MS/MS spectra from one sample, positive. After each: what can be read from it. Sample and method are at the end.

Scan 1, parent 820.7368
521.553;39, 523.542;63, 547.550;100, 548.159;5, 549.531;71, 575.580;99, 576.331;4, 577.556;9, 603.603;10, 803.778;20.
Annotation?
Tentative composition C51H98NO6+. A better scan would help confirm this. RT 4155 s.

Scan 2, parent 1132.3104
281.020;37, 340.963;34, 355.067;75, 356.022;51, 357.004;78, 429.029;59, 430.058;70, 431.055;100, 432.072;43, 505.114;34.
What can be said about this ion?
Likely siloxane background ion. A better scan would help confirm this. RT 4108 s.

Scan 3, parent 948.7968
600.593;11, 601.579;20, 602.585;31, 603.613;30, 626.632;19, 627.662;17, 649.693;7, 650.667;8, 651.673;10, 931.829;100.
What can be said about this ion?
Tentative composition C61H106NO6+. A better scan would help confirm this. RT 4134 s.

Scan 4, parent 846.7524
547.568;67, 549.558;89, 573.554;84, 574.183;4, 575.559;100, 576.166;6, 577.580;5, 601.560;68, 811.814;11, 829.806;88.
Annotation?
Composition C53H100NO6+; not identified further. A better scan would help confirm this. RT 4161 s.

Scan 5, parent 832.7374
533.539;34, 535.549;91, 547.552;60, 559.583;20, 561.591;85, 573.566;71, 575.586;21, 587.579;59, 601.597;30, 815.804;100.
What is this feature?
Tentative composition C52H98NO6+. A better scan would help confirm this. RT 4133 s.

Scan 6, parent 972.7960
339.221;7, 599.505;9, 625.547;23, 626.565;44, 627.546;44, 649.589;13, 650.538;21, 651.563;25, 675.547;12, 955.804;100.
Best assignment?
Tentative composition C63H106NO6+. A better scan would help confirm this. RT 4129 s.

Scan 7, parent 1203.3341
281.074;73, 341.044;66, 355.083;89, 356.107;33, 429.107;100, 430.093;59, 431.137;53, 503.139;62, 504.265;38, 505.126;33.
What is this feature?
Likely siloxane background ion. A better scan would help confirm this. RT 4143 s.

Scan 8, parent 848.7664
547.522;15, 548.482;45 C35H64O4+•, 549.512;49, 550.543;8, 575.544;28, 576.533;84 C37H70NO3+, 577.518;100 C37H69O4+, 602.610;7, 603.543;9, 831.771;50 C53H101NO5+•.
Identity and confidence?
Tentative composition C53H102NO6+. Class: Glycerolipids. RT 4150 s.

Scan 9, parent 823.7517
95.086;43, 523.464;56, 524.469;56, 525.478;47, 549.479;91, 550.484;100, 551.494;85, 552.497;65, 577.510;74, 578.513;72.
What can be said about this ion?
Fragments with one fitting formula: 95.086 C7H11+. RT 4153 s.

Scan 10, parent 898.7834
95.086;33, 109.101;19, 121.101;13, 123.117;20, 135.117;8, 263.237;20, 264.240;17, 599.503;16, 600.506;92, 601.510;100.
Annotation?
Composition C57H104NO6+; not identified further. RT 4121 s.

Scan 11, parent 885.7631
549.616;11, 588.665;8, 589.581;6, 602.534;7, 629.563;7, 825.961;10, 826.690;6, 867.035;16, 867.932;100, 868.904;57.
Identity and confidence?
Tentative composition C55H101N2O6+. Another ion of the same compound would help confirm this. Some main peaks are unassigned, so the spectrum may be mixed. RT 4114 s.

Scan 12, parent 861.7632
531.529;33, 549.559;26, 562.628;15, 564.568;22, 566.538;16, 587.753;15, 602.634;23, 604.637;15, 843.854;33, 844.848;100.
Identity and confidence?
Tentative composition C53H101N2O6+. Another ion of the same compound would help confirm this. RT 4156 s.

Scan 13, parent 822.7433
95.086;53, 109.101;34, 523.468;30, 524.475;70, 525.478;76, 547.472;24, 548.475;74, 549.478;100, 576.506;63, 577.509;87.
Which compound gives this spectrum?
Tentative composition C51H98NO6+. What was isolated is the M+2 isotope of that ion. RT 4167 s.

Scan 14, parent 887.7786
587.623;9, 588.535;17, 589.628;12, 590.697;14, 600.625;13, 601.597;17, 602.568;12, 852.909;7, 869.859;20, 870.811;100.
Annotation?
Tentative composition C55H103N2O6+. Another ion of the same compound would help confirm this. RT 4157 s.

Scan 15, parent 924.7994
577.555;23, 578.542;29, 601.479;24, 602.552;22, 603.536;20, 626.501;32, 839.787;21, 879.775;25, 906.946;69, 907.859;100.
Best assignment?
Tentative composition C59H106NO6+. RT 4126 s.

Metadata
Species: Mus musculus
Instrument: LTQ Orbitrap Velos Pro
Study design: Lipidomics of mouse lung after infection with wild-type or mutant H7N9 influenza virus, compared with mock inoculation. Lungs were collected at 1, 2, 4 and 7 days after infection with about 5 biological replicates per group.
Time: 4 days
Material: lung
Method: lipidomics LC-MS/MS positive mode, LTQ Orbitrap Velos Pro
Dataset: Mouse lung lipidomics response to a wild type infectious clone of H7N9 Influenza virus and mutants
